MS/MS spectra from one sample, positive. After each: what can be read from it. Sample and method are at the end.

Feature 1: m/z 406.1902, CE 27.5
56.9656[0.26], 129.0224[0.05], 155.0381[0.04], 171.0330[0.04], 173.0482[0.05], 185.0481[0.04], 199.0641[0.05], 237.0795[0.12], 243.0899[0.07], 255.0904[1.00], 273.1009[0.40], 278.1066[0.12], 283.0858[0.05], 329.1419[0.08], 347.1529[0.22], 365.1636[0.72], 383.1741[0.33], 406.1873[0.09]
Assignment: Likely metal adduct ion.

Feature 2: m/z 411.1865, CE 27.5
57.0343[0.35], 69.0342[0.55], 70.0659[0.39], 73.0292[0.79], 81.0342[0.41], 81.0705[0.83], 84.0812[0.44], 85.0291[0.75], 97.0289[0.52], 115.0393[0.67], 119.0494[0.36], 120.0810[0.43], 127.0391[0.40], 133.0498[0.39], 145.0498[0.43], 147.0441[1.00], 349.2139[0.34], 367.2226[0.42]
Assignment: Low-mass fragments fit 145.0498 C6H9O4+, 133.0498 C5H9O4+, 127.0391 C6H7O3+, 120.0810 C8H10N+, 115.0393 C5H7O3+, 97.0289 C5H5O2+, 85.0291 C4H5O2+, 84.0812 C5H10N+, 81.0705 C6H9+, 81.0342 C5H5O+. Commonly read as 120.0810 (phenylalanine immonium), 84.0812 (lysine or pipecolate immonium), though other structures fit. No confident formula. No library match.

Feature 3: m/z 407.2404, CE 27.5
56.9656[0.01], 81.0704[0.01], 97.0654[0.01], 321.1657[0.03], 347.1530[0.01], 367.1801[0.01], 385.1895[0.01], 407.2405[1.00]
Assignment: Low-mass fragments fit 97.0654 C6H9O+, 81.0704 C6H9+. No confident formula. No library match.

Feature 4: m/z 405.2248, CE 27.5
55.0551[0.06] "C4H7+", 67.0551[0.09] "C5H7+", 69.0707[0.07] "C5H9+", 79.0549[0.07] "C6H7+", 81.0706[0.11] "C6H9+", 91.0548[0.08] "C7H7+", 93.0705[0.08] "C7H9+", 95.0859[0.07] "C7H11+", 105.0702[0.06] "C8H9+", 107.0860[0.06] "C8H11+", 119.0860[0.07] "C9H11+", 121.1017[0.05] "C9H13+", 131.0857[0.05] "C10H11+", 133.1017[0.06] "C10H13+", 331.2634[0.24], 369.2418[0.05], 387.2129[0.31], 405.2239[1.00] "C21H34NaO6+ precursor"
Assignment: Likely formula C21H34O6 ([M+Na]+, ion C21H34NaO6+).

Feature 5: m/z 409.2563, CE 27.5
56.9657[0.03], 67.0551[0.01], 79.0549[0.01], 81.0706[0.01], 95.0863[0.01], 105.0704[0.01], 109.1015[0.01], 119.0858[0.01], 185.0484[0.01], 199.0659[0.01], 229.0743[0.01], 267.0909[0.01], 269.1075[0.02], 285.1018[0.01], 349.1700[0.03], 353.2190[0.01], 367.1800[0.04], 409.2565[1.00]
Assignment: Low-mass fragments fit 119.0858 C9H11+, 109.1015 C8H13+, 105.0704 C8H9+, 95.0863 C7H11+, 81.0706 C6H9+, 79.0549 C6H7+. No confident formula. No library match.

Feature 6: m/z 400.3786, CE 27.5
55.0551[0.09] "C4H7+", 57.0709[0.02] "C4H9+", 58.0661[0.01] "C3H8N+", 69.0707[0.07] "C5H9+", 70.0659[0.12] "C4H8N+", 74.0607[0.01], 81.0705[0.01], 83.0862[0.04] "C6H11+", 88.0763[0.26] "C4H10NO+", 97.1019[0.01] "C7H13+", 102.0918[0.11] "C5H12NO+", 132.1023[0.01], 146.1174[0.01], 150.1128[0.01], 338.3416[0.31], 382.3687[0.03] "C24H48NO2+ loss of H2O", 400.3786[1.00] "C24H50NO3+ precursor"
Assignment: Likely formula C24H49NO3 ([M+H]+, ion C24H50NO3+).
Structure candidates, most likely first: CCCCCCCCC=CCCCCCCCCN(CCO)CCOCCO as [M+H]+, p=0.34 | tris(2-hydroxyethyl)-[(Z)-octadec-9-enyl]azanium, CCCCCCCCC=CCCCCCCCC[N+](CCO)(CCO)CCO as [M]+, p=0.04 | not listed, p=0.62

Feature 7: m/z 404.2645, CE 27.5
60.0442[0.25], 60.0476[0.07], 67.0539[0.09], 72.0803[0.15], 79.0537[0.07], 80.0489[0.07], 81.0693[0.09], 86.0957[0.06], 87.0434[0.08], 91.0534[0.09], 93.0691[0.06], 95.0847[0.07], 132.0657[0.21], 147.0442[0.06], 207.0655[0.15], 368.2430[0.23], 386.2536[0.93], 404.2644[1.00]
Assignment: Ion formula probably C20H38NO7+.

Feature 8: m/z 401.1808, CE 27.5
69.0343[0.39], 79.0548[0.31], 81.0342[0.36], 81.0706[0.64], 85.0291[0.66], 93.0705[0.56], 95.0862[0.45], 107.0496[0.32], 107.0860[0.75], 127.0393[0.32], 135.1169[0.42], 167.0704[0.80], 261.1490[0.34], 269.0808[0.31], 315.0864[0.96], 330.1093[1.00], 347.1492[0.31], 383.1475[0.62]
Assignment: Neutral losses: 3 H2O to 347.1492. Low-mass fragments fit 135.1169 C10H15+, 127.0393 C6H7O3+, 107.0860 C8H11+, 107.0496 C7H7O+, 95.0862 C7H11+, 93.0705 C7H9+, 85.0291 C4H5O2+, 81.0706 C6H9+, 81.0342 C5H5O+, 79.0548 C6H7+. No confident formula. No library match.

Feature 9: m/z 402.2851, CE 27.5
55.0551[0.36] "C4H7+", 67.0551[0.29] "C5H7+", 79.0550[0.36] "C6H7+", 81.0706[0.24] "C6H9+", 83.0863[0.20] "C6H11+", 91.0549[0.22] "C7H7+", 93.0705[0.24] "C7H9+", 97.1017[0.40] "C7H13+", 105.0703[0.22] "C8H9+", 107.0860[0.62] "C8H11+", 125.0964[0.33] "C8H13O+", 145.1011[0.18] "C11H13+", 189.1122[0.21] "C9H17O4+", 227.1279[0.36] "C12H19O4+ loss of C9H21NO2", 245.1388[0.17] "C12H21O5+ loss of C9H19NO", 257.1898[0.22] "C18H25O+ loss of C3H15NO5", 275.2006[0.45] "C18H27O2+ loss of C3H13NO4", 349.2375[1.00] "C21H33O4+ loss of 2 H2O + NH3"
Assignment: Tentatively the lipid MG 18:3;O2 (C21H36O6, [M+NH4]+).

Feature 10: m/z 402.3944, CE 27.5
57.0708[0.07] "C4H9+", 58.0661[0.01], 69.0706[0.01], 70.0660[0.14] "C4H8N+", 71.0864[0.04] "C5H11+", 81.0704[0.01], 88.0764[0.20] "C4H10NO+", 95.0859[0.01], 97.0289[0.01], 102.0919[0.11] "C5H12NO+", 132.1021[0.01], 150.1126[0.01], 239.2367[0.01], 240.2407[0.02], 340.3575[0.40] "C22H46NO+ loss of C2H6O2", 384.3836[0.03] "C24H50NO2+ loss of H2O", 402.3943[1.00] "C24H52NO3+ precursor"
Assignment: [M+H]+ of C24H51NO3; a weak lead is 2-[2-(2-hydroxyethoxy)ethyl-octadecylamino]ethanol, CCCCCCCCCCCCCCCCCCN(CCO)CCOCCO or something close to it.
Structure candidates for C24H51NO3 [M+H]+, most likely first: 2-[2-(2-hydroxyethoxy)ethyl-octadecylamino]ethanol, CCCCCCCCCCCCCCCCCCN(CCO)CCOCCO, p=0.63 | not listed, p=0.37

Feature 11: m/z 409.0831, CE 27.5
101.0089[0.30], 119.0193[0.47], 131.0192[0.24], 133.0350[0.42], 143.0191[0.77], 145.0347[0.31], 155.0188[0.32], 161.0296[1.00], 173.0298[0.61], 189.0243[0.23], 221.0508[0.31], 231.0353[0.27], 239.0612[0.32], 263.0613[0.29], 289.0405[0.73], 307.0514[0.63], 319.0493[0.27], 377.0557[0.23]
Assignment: No confident formula. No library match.

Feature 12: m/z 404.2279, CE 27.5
60.0453[0.35], 67.0550[0.12] "C5H7+", 69.0707[0.19] "C5H9+", 79.0549[0.17] "C6H7+", 81.0705[0.17] "C6H9+", 85.0291[0.42] "C4H5O2+", 91.0549[0.14] "C7H7+", 93.0703[0.13] "C7H9+", 106.0656[0.22], 120.0811[0.14], 123.1171[0.47] "C9H15+", 132.0656[0.11], 136.0758[0.18], 207.0653[0.23] "C11H11O4+ loss of C8H23NO4", 207.1380[0.32] "C13H19O2+ loss of C6H15NO6", 302.2122[0.11], 368.2428[0.15], 386.2540[1.00]
Assignment: Ion formula probably C19H34NO8+.

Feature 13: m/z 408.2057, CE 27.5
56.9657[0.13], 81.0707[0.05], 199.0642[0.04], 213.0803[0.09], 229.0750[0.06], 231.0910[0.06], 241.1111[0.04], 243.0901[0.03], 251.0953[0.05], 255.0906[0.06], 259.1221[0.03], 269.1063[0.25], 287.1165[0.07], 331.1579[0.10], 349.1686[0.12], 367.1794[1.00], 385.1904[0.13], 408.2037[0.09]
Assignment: Tentative formulas, best first: C18H34NO7S+, score 0.10. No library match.

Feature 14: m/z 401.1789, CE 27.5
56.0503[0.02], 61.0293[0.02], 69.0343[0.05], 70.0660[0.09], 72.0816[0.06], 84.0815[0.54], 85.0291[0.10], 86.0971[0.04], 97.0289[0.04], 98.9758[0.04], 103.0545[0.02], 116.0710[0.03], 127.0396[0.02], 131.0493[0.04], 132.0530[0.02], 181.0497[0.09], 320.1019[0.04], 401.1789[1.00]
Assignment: Low-mass fragments fit 97.0289 C5H5O2+, 86.0971 C5H12N+, 85.0291 C4H5O2+, 84.0815 C5H10N+. Commonly read as 84.0815 (lysine or pipecolate immonium), though other structures fit. No confident formula. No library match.

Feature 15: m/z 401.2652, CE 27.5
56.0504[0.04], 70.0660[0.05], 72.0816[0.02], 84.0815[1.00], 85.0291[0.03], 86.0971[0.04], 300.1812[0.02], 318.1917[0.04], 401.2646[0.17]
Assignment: Tentative formulas, best first: C20H37N2O6+, score 0.82. If right, neutral C20H36N2O6, [M+H]+. Under C20H37N2O6+: assigned ions: 84.0815 C5H10N+, 70.0660 C4H8N+. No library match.

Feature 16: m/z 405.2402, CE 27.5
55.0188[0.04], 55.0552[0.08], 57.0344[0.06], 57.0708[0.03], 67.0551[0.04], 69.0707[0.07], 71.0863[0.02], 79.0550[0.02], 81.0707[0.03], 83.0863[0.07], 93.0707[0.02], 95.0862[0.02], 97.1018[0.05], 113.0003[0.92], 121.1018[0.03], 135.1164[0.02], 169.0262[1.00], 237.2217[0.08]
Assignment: Tentative formulas, best first: C20H38O6P+, score 0.53. If right, neutral C20H37O6P, [M+H]+. Under C20H38O6P+: fragment formulas: 237.2217 C16H29O+, 169.0262 C4H10O5P+, 113.0003 CH6O4P+, 97.1018 C7H13+, 83.0863 C6H11+, 69.0707 C5H9+, 57.0344 C3H5O+, 55.0552 C4H7+. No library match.

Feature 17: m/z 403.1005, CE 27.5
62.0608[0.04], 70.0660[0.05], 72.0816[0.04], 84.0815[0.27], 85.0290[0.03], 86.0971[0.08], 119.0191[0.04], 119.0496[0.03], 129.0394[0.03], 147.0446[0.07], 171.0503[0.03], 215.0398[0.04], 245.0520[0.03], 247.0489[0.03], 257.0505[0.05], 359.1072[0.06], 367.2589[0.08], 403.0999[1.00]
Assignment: Low-mass fragments fit 86.0971 C5H12N+, 85.0290 C4H5O2+, 84.0815 C5H10N+. Commonly read as 86.0971 (leucine or isoleucine immonium), 84.0815 (lysine or pipecolate immonium), though other structures fit. No confident formula. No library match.

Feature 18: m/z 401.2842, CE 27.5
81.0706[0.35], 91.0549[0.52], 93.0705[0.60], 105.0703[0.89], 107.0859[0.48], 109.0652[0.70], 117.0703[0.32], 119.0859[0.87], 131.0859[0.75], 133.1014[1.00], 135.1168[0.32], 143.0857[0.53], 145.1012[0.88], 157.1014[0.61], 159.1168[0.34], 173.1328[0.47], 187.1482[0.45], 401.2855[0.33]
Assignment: Tentative formulas, best first: C29H37O+, score 0.89. Under C29H37O+: fragments: 187.1482 C14H19+, 173.1328 C13H17+, 159.1168 C12H15+, 157.1014 C12H13+, 145.1012 C11H13+, 143.0857 C11H11+, 135.1168 C10H15+, 133.1014 C10H13+, 131.0859 C10H11+, 119.0859 C9H11+, 117.0703 C9H9+, 109.0652 C7H9O+, 107.0859 C8H11+, 105.0703 C8H9+, 93.0705 C7H9+, 91.0549 C7H7+, 81.0706 C6H9+. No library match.

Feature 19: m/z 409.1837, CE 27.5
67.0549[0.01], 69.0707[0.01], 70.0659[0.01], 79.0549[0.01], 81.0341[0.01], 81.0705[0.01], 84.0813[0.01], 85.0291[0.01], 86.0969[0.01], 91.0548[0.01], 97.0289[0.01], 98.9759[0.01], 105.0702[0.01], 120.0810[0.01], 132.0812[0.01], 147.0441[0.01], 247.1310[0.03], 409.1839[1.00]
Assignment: Neutral losses: C6H10O5 to 247.1310. Low-mass fragments fit 132.0812 C9H10N+, 120.0810 C8H10N+, 105.0702 C8H9+, 97.0289 C5H5O2+, 91.0548 C7H7+, 86.0969 C5H12N+, 85.0291 C4H5O2+, 84.0813 C5H10N+, 81.0705 C6H9+, 81.0341 C5H5O+, 79.0549 C6H7+, 67.0549 C5H7+. Commonly read as 120.0810 (phenylalanine immonium), 91.0548 (benzyl or tropylium), 86.0969 (leucine or isoleucine immonium), though other structures fit. No confident formula. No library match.

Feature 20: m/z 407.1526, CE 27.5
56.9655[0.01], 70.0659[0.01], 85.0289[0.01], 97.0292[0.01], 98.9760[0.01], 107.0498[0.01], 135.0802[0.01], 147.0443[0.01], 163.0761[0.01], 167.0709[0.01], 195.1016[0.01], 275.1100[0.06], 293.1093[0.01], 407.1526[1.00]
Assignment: Neutral losses: C5H8O4 to 275.1100. Low-mass fragments fit 167.0709 C9H11O3+, 107.0498 C7H7O+, 97.0292 C5H5O2+, 85.0289 C4H5O2+. Tentative formulas, best first: C21H25ClFN2O3+, score 0.08. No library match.

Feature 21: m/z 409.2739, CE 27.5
79.0549[0.24] "C6H7+", 81.0706[0.27] "C6H9+", 91.0548[0.35] "C7H7+", 93.0704[0.46] "C7H9+", 95.0498[0.42] "C6H7O+", 95.0861[0.24] "C7H11+", 105.0704[1.00] "C8H9+", 107.0860[0.23] "C8H11+", 119.0858[0.63] "C9H11+", 131.0856[0.21] "C10H11+", 145.1012[0.39] "C11H13+", 147.1169[0.46] "C11H15+", 157.1015[0.22] "C12H13+", 165.0911[0.32] "C10H13O2+", 175.1119[0.32] "C12H15O+", 221.1536[0.71] "C14H21O2+ loss of C13H16O", 234.1616[0.19] "C15H22O2+•", 409.2742[0.47] "C27H37O3+ precursor"
Assignment: Likely formula C27H36O3 ([M+H]+, ion C27H37O3+).
Structure candidates for C27H36O3 [M+H]+, most likely first: Apo-10'-violaxanthal, CC(C=CC=O)=CC=CC=C(C)C=CC=C(C)C=CC12OC1(C)CC(O)CC2(C)C, p=0.23 | CC(C=CC=O)=CC=CC=C(C)C=CC=C(C)C1C=C2C(C)(C)CC(O)CC2(C)O1 (in silico), p=0.05 | CC(=O)CCCC(C)(C)C(=O)C=CC(C)=CC=CC(C)=CC=CC=C(C)C=CC=O, p=0.03 | not listed, p=0.69

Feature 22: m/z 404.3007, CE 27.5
55.0551[0.30] "C4H7+", 57.0344[0.23] "C3H5O+", 67.0551[0.62] "C5H7+", 69.0707[0.27] "C5H9+", 71.0865[0.22] "C5H11+", 79.0549[0.45] "C6H7+", 81.0706[0.83] "C6H9+", 83.0863[0.25] "C6H11+", 91.0549[0.40] "C7H7+", 93.0704[0.60] "C7H9+", 95.0861[0.37] "C7H11+", 99.0810[0.39] "C6H11O+", 107.0859[0.38] "C8H11+", 149.1327[0.23] "C11H17+", 151.1120[0.26] "C10H15O+", 269.1749[1.00], 277.2161[0.27], 351.2528[0.44]
Assignment: Likely formula C21H38O6 ([M+NH4]+, ion C21H42NO6+).

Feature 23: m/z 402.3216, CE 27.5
52.0454[0.38], 55.0551[0.69] "C4H7+", 69.0705[0.51] "C5H9+", 69.9696[0.49], 78.9345[0.46], 79.0547[0.50] "C6H7+", 81.0705[0.66] "C6H9+", 91.0548[0.59] "C7H7+", 93.0704[0.50] "C7H9+", 95.0856[0.59] "C7H11+", 119.0858[0.55] "C9H11+", 211.1911[0.48], 213.1491[0.58] "C12H21O3+ loss of C10H23NO2", 293.2116[1.00], 400.7872[0.54]
Assignment: Ion formula probably C22H44NO5+.

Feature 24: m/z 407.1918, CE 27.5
55.0552[0.12] "C4H7+", 67.0551[0.35] "C5H7+", 69.0344[0.27] "C4H5O+", 71.0500[0.53] "C4H7O+", 79.0549[0.12] "C6H7+", 81.0342[0.15] "C5H5O+", 81.0706[1.00] "C6H9+", 85.0291[0.29] "C4H5O2+", 85.0654[0.11] "C5H9O+", 87.0085[0.18] "C3H3O3+", 95.0862[0.14] "C7H11+", 99.0810[0.25] "C6H11O+", 105.0186[0.17] "C3H5O4+", 123.1171[0.30] "C9H15+", 127.0395[0.20] "C6H7O3+", 141.1275[0.63] "C9H17O+", 147.0444[0.15] "C9H7O2+", 159.1384[0.17] "C9H19O2+"
Assignment: Likely formula C18H30O10 ([M+H]+, ion C18H31O10+).

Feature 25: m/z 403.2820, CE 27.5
91.0548[0.01], 123.0808[0.01], 129.0184[0.03] "C5H5O4+", 185.0809[0.01], 385.2716[0.50] "C23H38NaO3+ loss of H2O", 403.2820[1.00] "C23H40NaO4+ precursor"
Assignment: Ion formula probably C23H40NaO4+.

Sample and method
Species named by the depositors: Broussonetia papyrifera
Instrument: Q Exactive
Project: Reference metabolome of Broussonetia papyrifera, several tissues, redundant spectra removed
